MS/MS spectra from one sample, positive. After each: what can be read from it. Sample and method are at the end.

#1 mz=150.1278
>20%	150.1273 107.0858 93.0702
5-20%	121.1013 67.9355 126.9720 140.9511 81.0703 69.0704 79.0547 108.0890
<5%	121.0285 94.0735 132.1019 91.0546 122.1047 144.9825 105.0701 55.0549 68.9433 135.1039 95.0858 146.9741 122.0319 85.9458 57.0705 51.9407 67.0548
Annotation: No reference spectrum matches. No confident formula. Fragments with one fitting formula: 107.0858 C8H11+, 105.0701 C8H9+, 95.0858 C7H11+, 93.0702 C7H9+, 91.0546 C7H7+, 81.0703 C6H9+, 79.0547 C6H7+, 69.0704 C5H9+, 55.0549 C4H7+. RT = 6.0 min

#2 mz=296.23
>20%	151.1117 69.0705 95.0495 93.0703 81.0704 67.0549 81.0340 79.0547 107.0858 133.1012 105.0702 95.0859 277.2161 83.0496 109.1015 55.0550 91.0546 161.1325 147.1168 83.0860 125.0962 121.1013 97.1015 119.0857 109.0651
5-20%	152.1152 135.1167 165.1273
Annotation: Tentatively the lipid FA 18:3;O (C18H30O3, [M+H]+). What was isolated is the M+1 isotope of that ion. Confidence 0.52. RT = 6.0 min

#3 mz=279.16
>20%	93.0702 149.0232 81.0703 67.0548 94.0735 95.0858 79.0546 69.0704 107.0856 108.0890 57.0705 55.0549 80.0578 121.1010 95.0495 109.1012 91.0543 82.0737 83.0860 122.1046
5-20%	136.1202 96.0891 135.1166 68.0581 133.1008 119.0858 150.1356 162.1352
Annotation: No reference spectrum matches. No confident formula. Fragments with one fitting formula: 119.0858 C9H11+, 109.1012 C8H13+, 107.0856 C8H11+, 95.0858 C7H11+, 95.0495 C6H7O+, 93.0702 C7H9+, 91.0543 C7H7+, 83.0860 C6H11+, 81.0703 C6H9+, 79.0546 C6H7+, 69.0704 C5H9+, 67.0548 C5H7+, 57.0705 C4H9+, 55.0549 C4H7+. RT = 6.0 min

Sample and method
Organism or sample type: Euphorbiaceae
Acquired on: Q-Exactive Plus
Study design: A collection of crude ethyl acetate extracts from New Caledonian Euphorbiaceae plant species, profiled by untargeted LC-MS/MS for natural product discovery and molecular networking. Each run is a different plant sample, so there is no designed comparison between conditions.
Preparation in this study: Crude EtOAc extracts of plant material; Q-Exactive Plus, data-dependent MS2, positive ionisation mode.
Extract: ethyl acetate
Material: plant crude extract
Setting: New Caledonia
Method: Q-Exactive Plus, ddMS2, positive mode
Data set: New Caledonian Euphorbiaceae part1
